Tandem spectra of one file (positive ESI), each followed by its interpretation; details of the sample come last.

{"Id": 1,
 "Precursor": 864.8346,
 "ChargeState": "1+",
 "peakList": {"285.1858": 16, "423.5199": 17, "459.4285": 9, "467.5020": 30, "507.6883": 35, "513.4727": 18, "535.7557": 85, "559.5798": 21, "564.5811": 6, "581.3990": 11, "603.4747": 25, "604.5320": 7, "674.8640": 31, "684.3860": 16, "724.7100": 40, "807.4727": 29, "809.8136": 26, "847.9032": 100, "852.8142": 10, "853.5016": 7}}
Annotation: Ion formula probably C55H110NO5+. This scan alone may not settle the call. Elutes at 4277 s.

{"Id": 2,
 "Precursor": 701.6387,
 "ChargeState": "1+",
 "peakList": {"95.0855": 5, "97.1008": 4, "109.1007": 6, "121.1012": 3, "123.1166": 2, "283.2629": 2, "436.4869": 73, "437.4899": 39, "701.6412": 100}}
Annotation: Ion formula probably C44H86NaO4+. This ion alone may not settle the call. Elutes at 4277 s.

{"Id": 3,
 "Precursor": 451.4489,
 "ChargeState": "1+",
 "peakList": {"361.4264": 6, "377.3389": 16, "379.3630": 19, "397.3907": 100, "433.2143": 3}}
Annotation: Ion formula probably C30H59O2+. This scan alone may not settle the call. Much of the strong signal is not assigned to this ion. Elutes at 4280 s.

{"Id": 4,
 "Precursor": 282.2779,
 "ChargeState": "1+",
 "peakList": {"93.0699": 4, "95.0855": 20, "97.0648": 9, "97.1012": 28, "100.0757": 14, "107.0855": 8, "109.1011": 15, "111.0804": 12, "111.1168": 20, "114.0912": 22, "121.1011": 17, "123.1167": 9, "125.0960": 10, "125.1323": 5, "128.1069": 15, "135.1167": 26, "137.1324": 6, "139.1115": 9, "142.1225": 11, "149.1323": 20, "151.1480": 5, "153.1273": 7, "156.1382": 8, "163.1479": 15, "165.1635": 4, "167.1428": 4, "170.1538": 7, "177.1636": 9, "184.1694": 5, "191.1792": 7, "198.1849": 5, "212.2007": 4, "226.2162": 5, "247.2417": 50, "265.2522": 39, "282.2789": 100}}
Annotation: Tentatively the lipid FA 18:1 amide (C18H35NO, [M+H]+). Elutes at 4282 s.
Peak formulas, by exact mass: 93.0699: C7H9+ | 95.0855: C7H11+ | 97.0648: C6H9O+ | 97.1012: C7H13+ | 100.0757: C5H10NO+ | 107.0855: C8H11+ | 109.1011: C8H13+ | 111.0804: C7H11O+ | 111.1168: C8H15+ | 114.0912: C6H12NO+ | 121.1011: C9H13+ | 123.1167: C9H15+ | 125.0960: C8H13O+ | 125.1323: C9H17+ | 128.1069: C7H14NO+ | 135.1167: C10H15+ | 137.1324: C10H17+ | 139.1115: C9H15O+ | 142.1225: C8H16NO+ | 149.1323: C11H17+ | 151.1480: C11H19+ | 153.1273: C10H17O+ | 156.1382: C9H18NO+ | 165.1635: C12H21+ | 167.1428: C11H19O+ | 170.1538: C10H20NO+ | 184.1694: C11H22NO+ (C7H14 lost) | 198.1849: C12H24NO+ (C6H12 lost) | 212.2007: C13H26NO+ (C5H10 lost) | 226.2162: C14H28NO+ (C4H8 lost) | 247.2417: C18H31+ (H2O + NH3 lost) | 265.2522: C18H33O+ (NH3 lost) | 282.2789: C18H36NO+ precursor

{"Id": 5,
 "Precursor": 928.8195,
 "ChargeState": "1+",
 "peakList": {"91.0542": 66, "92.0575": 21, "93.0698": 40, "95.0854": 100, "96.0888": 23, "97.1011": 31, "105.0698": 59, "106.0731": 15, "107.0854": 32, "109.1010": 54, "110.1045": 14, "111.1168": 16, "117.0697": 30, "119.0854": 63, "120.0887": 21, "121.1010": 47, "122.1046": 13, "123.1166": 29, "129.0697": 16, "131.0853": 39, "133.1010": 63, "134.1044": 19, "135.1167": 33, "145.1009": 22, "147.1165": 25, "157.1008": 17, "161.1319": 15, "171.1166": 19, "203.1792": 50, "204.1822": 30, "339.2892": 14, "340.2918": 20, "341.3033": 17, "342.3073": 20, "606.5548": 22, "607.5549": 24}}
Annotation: Ion formula probably C59H108NO6+. The selected precursor is its M+2 isotope peak. Elutes at 4283 s.

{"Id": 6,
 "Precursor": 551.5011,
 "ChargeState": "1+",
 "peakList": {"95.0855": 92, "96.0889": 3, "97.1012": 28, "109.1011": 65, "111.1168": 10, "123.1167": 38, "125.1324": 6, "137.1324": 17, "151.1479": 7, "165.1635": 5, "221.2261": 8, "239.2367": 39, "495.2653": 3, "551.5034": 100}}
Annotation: Ion formula C35H67O4+; adduct and structure open. Elutes at 4284 s.
Peak formulas, by exact mass: 95.0855: C7H11+ | 97.1012: C7H13+ | 109.1011: C8H13+ | 111.1168: C8H15+ | 123.1167: C9H15+ | 125.1324: C9H17+ | 137.1324: C10H17+ | 151.1479: C11H19+ | 165.1635: C12H21+ | 221.2261: C16H29+ | 239.2367: C16H31O+ | 551.5034: C35H67O4+ precursor

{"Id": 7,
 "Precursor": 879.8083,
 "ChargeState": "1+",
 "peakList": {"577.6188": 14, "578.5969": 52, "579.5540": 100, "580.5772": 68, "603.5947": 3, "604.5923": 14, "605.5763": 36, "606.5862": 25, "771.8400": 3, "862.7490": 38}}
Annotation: Ion formula probably C54H107N2O6+. This scan alone may not settle the call. Elutes at 4286 s.

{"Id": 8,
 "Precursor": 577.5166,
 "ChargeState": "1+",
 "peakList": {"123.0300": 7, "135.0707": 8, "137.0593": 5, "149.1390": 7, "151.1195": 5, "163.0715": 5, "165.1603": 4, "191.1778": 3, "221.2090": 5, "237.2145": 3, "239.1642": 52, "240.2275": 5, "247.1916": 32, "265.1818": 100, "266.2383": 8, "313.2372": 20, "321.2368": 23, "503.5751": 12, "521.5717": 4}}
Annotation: Ion formula C37H69O4+; adduct and structure open. This scan alone may not settle the call. Elutes at 4288 s.

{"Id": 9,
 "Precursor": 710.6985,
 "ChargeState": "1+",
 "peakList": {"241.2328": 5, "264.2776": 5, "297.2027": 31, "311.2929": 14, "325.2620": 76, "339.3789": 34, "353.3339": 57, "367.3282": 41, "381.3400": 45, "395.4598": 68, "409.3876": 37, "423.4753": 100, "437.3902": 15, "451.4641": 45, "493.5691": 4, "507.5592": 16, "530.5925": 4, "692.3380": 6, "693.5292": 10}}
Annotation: Ion formula probably C45H92NO4+. Elutes at 4292 s.

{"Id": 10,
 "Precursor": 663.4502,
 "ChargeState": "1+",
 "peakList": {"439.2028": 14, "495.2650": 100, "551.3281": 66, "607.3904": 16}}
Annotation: Likely Tris(2,4-di-tert-butylphenyl)phosphate, CC(C)(C)c1ccc(OP(=O)(Oc2ccc(C(C)(C)C)cc2C(C)(C)C)Oc2ccc(C(C)(C)C)cc2C(C)(C)C)c(C(C)(C)C)c1 (C42H63O4P, [M+H]+). Class: Organic phosphoric acids and derivatives. Elutes at 4294 s.
Structure candidates for C42H63O4P [M+H]+, most likely first: Tris(2,4-di-tert-butylphenyl)phosphate, CC(C)(C)c1ccc(OP(=O)(Oc2ccc(C(C)(C)C)cc2C(C)(C)C)Oc2ccc(C(C)(C)C)cc2C(C)(C)C)c(C(C)(C)C)c1: 80% | tris(3,5-ditert-butylphenyl) phosphate, CC(C)(C)c1cc(OP(=O)(Oc2cc(C(C)(C)C)cc(C(C)(C)C)c2)Oc2cc(C(C)(C)C)cc(C(C)(C)C)c2)cc(C(C)(C)C)c1: 4% | something else: 16%
Peak formulas, by exact mass: 439.2028: C26H32O4P+ | 495.2650: C30H40O4P+ | 551.3281: C34H48O4P+ | 607.3904: C38H56O4P+ (C4H8 lost)

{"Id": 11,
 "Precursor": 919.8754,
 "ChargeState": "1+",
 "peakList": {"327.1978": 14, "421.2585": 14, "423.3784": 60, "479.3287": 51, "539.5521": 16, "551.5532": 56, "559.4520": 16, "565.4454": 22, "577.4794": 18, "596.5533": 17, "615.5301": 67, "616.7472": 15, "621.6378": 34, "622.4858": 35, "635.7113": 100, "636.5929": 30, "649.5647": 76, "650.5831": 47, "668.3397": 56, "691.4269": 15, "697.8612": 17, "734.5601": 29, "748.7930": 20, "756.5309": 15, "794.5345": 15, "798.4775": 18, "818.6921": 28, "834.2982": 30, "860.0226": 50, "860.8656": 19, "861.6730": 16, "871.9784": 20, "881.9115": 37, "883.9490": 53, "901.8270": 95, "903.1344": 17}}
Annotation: Ion formula probably C58H115N2O5+. This scan alone may not settle the call. Elutes at 4305 s.

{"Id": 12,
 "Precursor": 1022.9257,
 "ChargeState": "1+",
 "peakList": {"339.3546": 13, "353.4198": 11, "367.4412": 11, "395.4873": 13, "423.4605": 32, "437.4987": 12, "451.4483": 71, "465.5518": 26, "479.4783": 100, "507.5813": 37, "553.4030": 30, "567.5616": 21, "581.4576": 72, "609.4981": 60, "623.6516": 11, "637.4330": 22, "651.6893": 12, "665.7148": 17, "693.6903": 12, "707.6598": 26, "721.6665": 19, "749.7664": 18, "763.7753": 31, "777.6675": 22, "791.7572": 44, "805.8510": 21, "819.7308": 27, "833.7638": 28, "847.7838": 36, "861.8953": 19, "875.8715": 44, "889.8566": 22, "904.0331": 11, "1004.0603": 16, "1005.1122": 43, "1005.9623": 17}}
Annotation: Ion formula probably C63H124NO8+. This scan alone may not settle the call. Elutes at 4311 s.

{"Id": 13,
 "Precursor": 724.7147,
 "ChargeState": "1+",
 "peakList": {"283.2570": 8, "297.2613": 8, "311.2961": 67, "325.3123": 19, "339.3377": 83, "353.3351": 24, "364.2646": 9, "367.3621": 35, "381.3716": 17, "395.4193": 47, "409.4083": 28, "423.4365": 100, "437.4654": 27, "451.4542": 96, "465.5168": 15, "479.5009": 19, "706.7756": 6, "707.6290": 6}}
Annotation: Ion formula probably C46H94NO4+. Much of the strong signal is not assigned to this ion. Elutes at 4320 s.

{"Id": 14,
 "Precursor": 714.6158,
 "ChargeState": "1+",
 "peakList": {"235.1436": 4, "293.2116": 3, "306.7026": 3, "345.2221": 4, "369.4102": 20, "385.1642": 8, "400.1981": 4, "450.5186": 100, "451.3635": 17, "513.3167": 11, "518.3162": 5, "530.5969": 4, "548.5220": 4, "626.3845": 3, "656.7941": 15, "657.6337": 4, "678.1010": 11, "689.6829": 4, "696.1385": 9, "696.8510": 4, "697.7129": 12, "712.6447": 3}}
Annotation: Ion formula probably C49H80NO2+. This scan alone may not settle the call. Elutes at 4320 s.

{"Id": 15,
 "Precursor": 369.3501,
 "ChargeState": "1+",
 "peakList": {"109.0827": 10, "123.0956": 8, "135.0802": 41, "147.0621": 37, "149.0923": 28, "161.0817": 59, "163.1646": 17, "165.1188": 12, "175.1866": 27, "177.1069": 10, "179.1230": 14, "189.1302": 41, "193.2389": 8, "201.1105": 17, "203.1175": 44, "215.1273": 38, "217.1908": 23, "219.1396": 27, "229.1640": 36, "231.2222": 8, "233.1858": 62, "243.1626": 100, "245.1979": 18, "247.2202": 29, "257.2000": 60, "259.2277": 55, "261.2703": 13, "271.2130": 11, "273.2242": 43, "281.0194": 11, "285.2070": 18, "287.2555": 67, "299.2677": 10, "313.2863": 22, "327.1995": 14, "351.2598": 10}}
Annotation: Ion formula C27H45+; adduct and structure open. This scan alone may not settle the call. Much of the strong signal is not assigned to this ion. Elutes at 4321 s.

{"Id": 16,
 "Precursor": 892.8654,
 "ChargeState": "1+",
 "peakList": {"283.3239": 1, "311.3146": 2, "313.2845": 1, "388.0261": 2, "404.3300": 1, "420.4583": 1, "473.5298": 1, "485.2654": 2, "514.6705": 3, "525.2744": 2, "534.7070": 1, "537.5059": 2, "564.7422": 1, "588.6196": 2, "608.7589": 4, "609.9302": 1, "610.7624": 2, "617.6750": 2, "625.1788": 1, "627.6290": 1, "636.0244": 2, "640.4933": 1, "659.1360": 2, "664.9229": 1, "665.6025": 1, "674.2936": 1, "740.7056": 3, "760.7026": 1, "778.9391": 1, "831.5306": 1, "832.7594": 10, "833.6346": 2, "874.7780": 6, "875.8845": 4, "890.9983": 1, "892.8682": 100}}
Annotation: Ion formula probably C57H114NO5+. This scan alone may not settle the call. Elutes at 4322 s.

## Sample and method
Sample origin: Mus musculus
Acquired on: LTQ Orbitrap Velos
Study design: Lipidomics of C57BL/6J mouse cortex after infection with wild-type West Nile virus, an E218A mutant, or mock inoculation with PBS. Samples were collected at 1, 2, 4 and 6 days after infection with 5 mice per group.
Sample: method: LC-MS/MS lipidomics, positive mode, C18 150 mm; extract: MPLEx chloroform/methanol, lipid phase; time: 6 days; strain: C57BL/6J; material: brain cortex; treatment: mock (PBS)
Title: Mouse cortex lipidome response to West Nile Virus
